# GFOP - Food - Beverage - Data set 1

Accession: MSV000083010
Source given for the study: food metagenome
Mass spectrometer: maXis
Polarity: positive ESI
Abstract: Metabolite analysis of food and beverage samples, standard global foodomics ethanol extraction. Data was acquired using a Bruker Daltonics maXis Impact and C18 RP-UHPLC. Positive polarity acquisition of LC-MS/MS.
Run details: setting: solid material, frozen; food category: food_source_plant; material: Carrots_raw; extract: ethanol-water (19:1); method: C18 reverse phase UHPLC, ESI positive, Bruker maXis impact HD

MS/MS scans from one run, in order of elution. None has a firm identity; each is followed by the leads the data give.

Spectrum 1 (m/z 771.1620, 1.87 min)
+ (up to 8%):
277.0276; 399.0835
++ (8 to 33%):
353.0861 [C16H17O9+]; 398.0800
+++ (over 33%):
397.0737
-> C30H36NaO22+; most likely C15H18O11 as [2M+Na]+. No structure assigned. This ion alone may not settle the call.

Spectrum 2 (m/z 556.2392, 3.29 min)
++ (8 to 33%):
119.0483 [C8H7O+]; 147.0450; 162.0652; 309.1088; 311.1238; 351.1059 [C17H19O8+]
+++ (over 33%):
131.0483 [C9H7O+]; 137.0590 [C8H9O2+]; 151.0736 [C9H11O2+]; 161.0585 [C10H9O2+]; 163.0733 [C10H11O2+]; 175.0738 [C11H11O2+]; 179.0704 [C10H11O3+]; 399.1392
-> Tentatively COc1cc(C(OC2OC(CO)C(O)C(O)C2O)C(CO)Oc2ccc(C=CCO)cc2OC)ccc1O or a related isomer (C26H34O12, [M+NH4]+).
Structure candidates for C26H34O12 [M+NH4]+, most likely first: 0.06 COc1ccc(C(OC2OC(CO)C(O)C(O)C2O)C(CO)Oc2ccc(C=CCO)cc2OC)cc1O; 0.05 Citrusin A, COc1cc(C=CCO)ccc1OC(CO)C(O)c1ccc(OC2OC(CO)C(O)C(O)C2O)c(OC)c1; 0.03 COc1cc(C(OC2OC(CO)C(O)C(O)C2O)C(CO)Oc2ccc(C=CCO)cc2OC)ccc1O; 0.86 not listed

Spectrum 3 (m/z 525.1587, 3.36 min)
+ (up to 8%):
132.0511; 163.0748 [C10H11O2+]; 217.0503; 276.9781 [C6H6NaO11+]; 331.0995; 482.1727; 523.1376
++ (8 to 33%):
131.0483 [C9H7O+]; 481.1706
+++ (over 33%):
525.1564 [C22H30NaO13+ precursor]
-> C22H30NaO13+; most likely C22H30O13 as [M+Na]+. No structure assigned. This ion alone may not settle the call.

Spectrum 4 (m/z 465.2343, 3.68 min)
+ (up to 8%):
87.0427 [C4H7O2+]; 95.0876; 97.0272 [C5H5O2+]; 107.0860 [C8H11+]; 267.1567 [C15H23O4+]; 337.1618 [C18H25O6+]
++ (8 to 33%):
85.0291; 110.1029; 115.0375 [C5H7O3+]; 133.0459; 135.1166 [C10H15+]; 154.1302
+++ (over 33%):
109.1010 [C8H13+]; 153.1268 [C10H17O+]
-> C21H37O11+; most likely C21H36O11 as [M+H]+. No structure assigned.

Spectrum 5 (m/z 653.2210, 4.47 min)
+ (up to 8%):
152.0396; 169.0488 [C8H9O4+]; 199.0729 [C13H11O2+]; 291.0997 [C19H15O3+]; 292.1064; 312.1327; 323.1223
++ (8 to 33%):
137.0583 [C8H9O2+]; 175.0742 [C11H11O2+]; 251.1063 [C17H15O2+]; 279.1008 [C18H15O3+]; 295.0789 [C14H15O7+]; 311.1259 [C19H19O4+]
+++ (over 33%):
151.0379 [C8H7O3+]
-> Ion formula probably C34H37O13+.

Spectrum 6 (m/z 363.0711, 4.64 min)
+ (up to 8%):
89.0406; 170.0204; 203.0537
++ (8 to 33%):
117.0333 [C8H5O+]; 146.0320; 149.0580 [C9H9O2+]; 178.0592
+++ (over 33%):
123.0070; 141.0170 [C6H5O4+]; 145.0284 [C9H5O2+]; 169.0117 [C7H5O5+]; 177.0523
-> C17H15O9+; most likely C17H14O9 as [M+H]+. No structure assigned.

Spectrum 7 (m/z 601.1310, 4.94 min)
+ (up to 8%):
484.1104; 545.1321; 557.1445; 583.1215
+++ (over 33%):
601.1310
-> Ion formula probably C30H26NaO12+.

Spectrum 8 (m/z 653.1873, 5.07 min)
+ (up to 8%):
122.0321; 131.0474; 177.0546; 199.0368; 217.0486; 291.0644 [C18H11O4+]; 295.0959; 305.0804; 324.0946
++ (8 to 33%):
161.0587 [C10H9O2+]; 163.0711; 323.0922
+++ (over 33%):
121.0276 [C7H5O2+]; 162.0668 [C10H10O2+•]
-> Ion formula probably C33H33O14+.
